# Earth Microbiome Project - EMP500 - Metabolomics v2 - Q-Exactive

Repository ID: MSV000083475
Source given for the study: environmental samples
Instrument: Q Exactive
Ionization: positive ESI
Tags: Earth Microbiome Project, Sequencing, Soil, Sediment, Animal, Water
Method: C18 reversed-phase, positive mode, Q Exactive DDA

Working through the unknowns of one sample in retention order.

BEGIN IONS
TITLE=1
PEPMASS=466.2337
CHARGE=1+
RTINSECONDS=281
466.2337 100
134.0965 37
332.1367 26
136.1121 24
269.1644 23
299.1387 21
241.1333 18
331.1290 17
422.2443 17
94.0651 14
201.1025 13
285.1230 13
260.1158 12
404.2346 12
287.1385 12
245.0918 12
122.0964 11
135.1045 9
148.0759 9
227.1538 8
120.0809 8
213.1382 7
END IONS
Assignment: Tentative composition C26H32N3O5+. Another ion of the same compound would help confirm this. Confidence 0.52.
Annotated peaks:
94.0651 = C6H8N+
120.0809 = C8H10N+
122.0964 = C8H12N+
134.0965 = C9H12N+
135.1045 = C9H13N+•
136.1121 = C9H14N+
148.0759 = C9H10NO+
201.1025 = C12H13N2O+
213.1382 = C14H17N2+
227.1538 = C15H19N2+
241.1333 = C15H17N2O+
245.0918 = C13H13N2O3+
260.1158 = C14H16N2O3+•
269.1644 = C17H21N2O+
285.1230 = C16H17N2O3+
287.1385 = C16H19N2O3+
299.1387 = C17H19N2O3+
331.1290 = C17H19N2O5+
332.1367 = C17H20N2O5+•
404.2346 = C25H30N3O2+
422.2443 = C25H32N3O3+
466.2337 = precursor

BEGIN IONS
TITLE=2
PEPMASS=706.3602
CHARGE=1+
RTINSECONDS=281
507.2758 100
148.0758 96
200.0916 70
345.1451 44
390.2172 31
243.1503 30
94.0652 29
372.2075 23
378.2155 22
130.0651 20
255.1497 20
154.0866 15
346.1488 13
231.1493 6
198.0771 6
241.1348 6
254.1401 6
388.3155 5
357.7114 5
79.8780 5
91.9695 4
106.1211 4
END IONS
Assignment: By mass alone: 154.0866 C8H12NO2+, 130.0651 C9H8N+, 94.0652 C6H8N+.

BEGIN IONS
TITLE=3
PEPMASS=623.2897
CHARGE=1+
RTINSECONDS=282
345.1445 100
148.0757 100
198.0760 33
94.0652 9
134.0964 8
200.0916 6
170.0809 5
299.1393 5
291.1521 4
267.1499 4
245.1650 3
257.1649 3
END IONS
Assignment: By mass alone: 170.0809 C8H12NO3+, 134.0964 C9H12N+, 94.0652 C6H8N+.

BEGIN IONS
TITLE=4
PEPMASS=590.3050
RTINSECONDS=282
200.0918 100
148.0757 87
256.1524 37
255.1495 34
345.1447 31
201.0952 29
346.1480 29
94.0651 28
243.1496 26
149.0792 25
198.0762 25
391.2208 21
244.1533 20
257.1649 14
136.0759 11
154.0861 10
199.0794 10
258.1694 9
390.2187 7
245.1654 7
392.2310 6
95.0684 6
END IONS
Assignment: Tentative composition C33H41N4O6+. What was isolated is the M+1 isotope of that ion. Confidence 0.57.

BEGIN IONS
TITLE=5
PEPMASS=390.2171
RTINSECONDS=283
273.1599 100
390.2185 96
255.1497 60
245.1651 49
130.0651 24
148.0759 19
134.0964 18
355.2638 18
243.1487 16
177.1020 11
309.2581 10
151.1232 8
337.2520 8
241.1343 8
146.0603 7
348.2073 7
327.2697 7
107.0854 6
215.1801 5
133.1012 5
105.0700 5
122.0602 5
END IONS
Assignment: Tentative composition C24H28N3O2+. This scan alone may not settle the call. Confidence 0.63.
Annotated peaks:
105.0700 = C8H9+
107.0854 = C8H11+
122.0602 = C7H8NO+
130.0651 = C9H8N+
133.1012 = C10H13+
134.0964 = C9H12N+
146.0603 = C9H8NO+
148.0759 = C9H10NO+
151.1232 = C9H15N2+
177.1020 = C10H13N2O+
215.1801 = C16H23+
241.1343 = C15H17N2O+
243.1487 = C15H19N2O+
245.1651 = C15H21N2O+
255.1497 = C16H19N2O+
273.1599 = C16H21N2O2+
348.2073 = C22H26N3O+
390.2185 = precursor

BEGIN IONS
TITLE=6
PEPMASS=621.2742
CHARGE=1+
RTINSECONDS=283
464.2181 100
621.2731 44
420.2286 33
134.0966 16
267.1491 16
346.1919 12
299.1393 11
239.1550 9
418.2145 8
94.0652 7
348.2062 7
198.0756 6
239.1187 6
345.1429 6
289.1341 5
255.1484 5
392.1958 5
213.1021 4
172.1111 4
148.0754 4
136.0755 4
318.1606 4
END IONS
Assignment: By mass alone: 134.0966 C9H12N+, 94.0652 C6H8N+.

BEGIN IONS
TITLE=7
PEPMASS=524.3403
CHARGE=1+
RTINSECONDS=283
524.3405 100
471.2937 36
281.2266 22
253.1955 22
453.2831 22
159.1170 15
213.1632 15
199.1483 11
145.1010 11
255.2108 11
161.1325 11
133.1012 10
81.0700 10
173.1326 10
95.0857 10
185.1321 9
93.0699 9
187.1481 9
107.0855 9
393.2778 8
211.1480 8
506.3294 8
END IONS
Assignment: Ion C29H50NO5S+, likely [M+H]+ of C29H49NO5S; structure open. Class: Steroids and steroid derivatives. Confidence 0.82.
Annotated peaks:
81.0700 = C6H9+
93.0699 = C7H9+
95.0857 = C7H11+
107.0855 = C8H11+
133.1012 = C10H13+
145.1010 = C11H13+
159.1170 = C12H15+
161.1325 = C12H17+
173.1326 = C13H17+
185.1321 = C14H17+
187.1481 = C14H19+
199.1483 = C15H19+
211.1480 = C16H19+
213.1632 = C16H21+
253.1955 = C19H25+
255.2108 = C19H27+
281.2266 = C21H29+
453.2831 = C29H41O2S+
471.2937 = C29H43O3S+
506.3294 = C29H48NO4S+
524.3405 = precursor

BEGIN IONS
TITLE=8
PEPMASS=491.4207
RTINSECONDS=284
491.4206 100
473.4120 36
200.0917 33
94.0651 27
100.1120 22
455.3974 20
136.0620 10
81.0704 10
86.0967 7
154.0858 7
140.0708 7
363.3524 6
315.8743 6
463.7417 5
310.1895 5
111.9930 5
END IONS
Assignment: Ion formula C30H55N2O3+; adduct and structure open.

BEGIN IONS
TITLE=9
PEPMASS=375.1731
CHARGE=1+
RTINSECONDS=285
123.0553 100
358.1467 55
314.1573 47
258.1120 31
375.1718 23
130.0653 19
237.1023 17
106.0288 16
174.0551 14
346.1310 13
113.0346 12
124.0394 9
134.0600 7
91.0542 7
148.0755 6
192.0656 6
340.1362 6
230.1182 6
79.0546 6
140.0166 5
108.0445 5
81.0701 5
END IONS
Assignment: Mass differences fit NH3 to 358.1467. Candidate ion formulas, none certain: C20H27N2O3S+ 0.65. The first would be C20H26N2O3S as [M+H]+. Under C20H27N2O3S+: main product ions: 358.1467 C20H24NO3S+, 340.1362 C20H22NO2S+, 314.1573 C19H24NOS+, 258.1120 C15H16NO3+, 237.1023 C15H13N2O+, 230.1182 C14H16NO2+, 192.0656 C10H10NO3+, 174.0551 C10H8NO2+, 148.0755 C9H10NO+, 140.0166 C6H6NOS+, 134.0600 C8H8NO+, 130.0653 C9H8N+, 124.0394 C6H6NO2+, 123.0553 C6H7N2O+, 113.0346 C4H5N2O2+, 108.0445 C6H6NO+, 106.0288 C6H4NO+, 91.0542 C7H7+, 81.0701 C6H9+, 79.0546 C6H7+.

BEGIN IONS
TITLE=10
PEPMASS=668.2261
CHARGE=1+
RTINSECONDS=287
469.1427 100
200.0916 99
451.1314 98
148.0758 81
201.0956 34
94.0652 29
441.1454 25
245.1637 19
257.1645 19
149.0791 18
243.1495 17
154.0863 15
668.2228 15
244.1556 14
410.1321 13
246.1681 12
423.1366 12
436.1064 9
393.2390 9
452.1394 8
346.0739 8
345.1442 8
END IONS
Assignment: By mass alone: 154.0863 C8H12NO2+, 94.0652 C6H8N+.

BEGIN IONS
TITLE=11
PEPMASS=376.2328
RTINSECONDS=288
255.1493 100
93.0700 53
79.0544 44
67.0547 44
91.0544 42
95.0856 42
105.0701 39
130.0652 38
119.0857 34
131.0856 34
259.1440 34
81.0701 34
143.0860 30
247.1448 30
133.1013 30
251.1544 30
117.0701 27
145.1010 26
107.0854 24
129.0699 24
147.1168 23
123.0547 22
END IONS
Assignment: Tentative composition C18H34NO7+. Another ion of the same compound would help confirm this. Confidence 0.64.
Annotated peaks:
67.0547 = C5H7+
79.0544 = C6H7+
81.0701 = C6H9+
91.0544 = C7H7+
93.0700 = C7H9+
95.0856 = C7H11+
105.0701 = C8H9+
107.0854 = C8H11+
117.0701 = C9H9+
119.0857 = C9H11+
129.0699 = C10H9+
130.0652 = C9H8N+
131.0856 = C10H11+
133.1013 = C10H13+
143.0860 = C11H11+
145.1010 = C11H13+
147.1168 = C11H15+

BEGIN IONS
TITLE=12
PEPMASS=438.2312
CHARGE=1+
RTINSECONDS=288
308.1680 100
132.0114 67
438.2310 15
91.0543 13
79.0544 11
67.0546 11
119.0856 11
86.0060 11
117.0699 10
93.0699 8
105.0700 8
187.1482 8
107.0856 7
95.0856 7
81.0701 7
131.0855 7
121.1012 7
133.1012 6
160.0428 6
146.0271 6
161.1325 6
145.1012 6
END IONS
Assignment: Tentative composition C23H36NO5S+. Confidence 0.83.
Annotated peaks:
67.0546 = C5H7+
79.0544 = C6H7+
81.0701 = C6H9+
86.0060 = C3H4NS+
91.0543 = C7H7+
93.0699 = C7H9+
95.0856 = C7H11+
105.0700 = C8H9+
107.0856 = C8H11+
117.0699 = C9H9+
119.0856 = C9H11+
121.1012 = C9H13+
131.0855 = C10H11+
132.0114 = C4H6NO2S+
133.1012 = C10H13+
145.1012 = C11H13+
146.0271 = C5H8NO2S+
160.0428 = C6H10NO2S+
161.1325 = C12H17+
187.1482 = C14H19+
308.1680 = C17H26NO2S+
438.2310 = precursor

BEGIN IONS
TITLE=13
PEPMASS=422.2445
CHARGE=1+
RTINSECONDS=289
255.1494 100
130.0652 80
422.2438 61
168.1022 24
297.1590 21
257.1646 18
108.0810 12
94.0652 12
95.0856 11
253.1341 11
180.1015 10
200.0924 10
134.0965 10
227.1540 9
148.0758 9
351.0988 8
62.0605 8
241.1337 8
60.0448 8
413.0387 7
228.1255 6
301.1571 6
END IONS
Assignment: Candidate ion formulas, none certain: C25H32N3O3+ 0.83. The first would be C25H31N3O3 as [M+H]+. Under C25H32N3O3+: assigned ions: 297.1590 C18H21N2O2+, 257.1646 C16H21N2O+, 255.1494 C16H19N2O+, 253.1341 C16H17N2O+, 241.1337 C15H17N2O+, 227.1540 C15H19N2+, 180.1015 C10H14NO2+, 168.1022 C9H14NO2+, 148.0758 C9H10NO+, 134.0965 C9H12N+, 130.0652 C9H8N+, 108.0810 C7H10N+, 95.0856 C7H11+, 94.0652 C6H8N+, 62.0605 C2H8NO+, 60.0448 C2H6NO+.

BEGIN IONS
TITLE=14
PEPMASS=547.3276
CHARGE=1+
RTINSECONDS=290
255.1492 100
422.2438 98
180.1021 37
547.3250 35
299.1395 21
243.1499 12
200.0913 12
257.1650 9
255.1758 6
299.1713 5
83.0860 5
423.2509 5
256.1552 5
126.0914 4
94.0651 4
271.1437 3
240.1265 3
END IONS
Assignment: Ion C32H43N4O4+, likely [M+H]+ of C32H42N4O4; structure open. This scan alone may not settle the call. Confidence 0.74.
Annotated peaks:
83.0860 = C6H11+
126.0914 = C7H12NO+
180.1021 = C10H14NO2+
200.0913 = C9H14NO4+
243.1499 = C15H19N2O+
255.1492 = C16H19N2O+
257.1650 = C16H21N2O+
299.1395 = C17H19N2O3+
299.1713 = C13H23N4O4+
422.2438 = C25H32N3O3+
547.3250 = precursor

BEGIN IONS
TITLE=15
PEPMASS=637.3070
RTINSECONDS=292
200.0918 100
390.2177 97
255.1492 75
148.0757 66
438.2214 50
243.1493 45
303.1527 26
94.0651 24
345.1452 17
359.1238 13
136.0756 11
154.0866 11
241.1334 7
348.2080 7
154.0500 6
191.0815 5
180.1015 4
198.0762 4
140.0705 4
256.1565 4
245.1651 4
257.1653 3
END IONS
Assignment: By mass alone: 154.0866 C8H12NO2+, 154.0500 C7H8NO3+, 136.0756 C8H10NO+, 94.0651 C6H8N+.
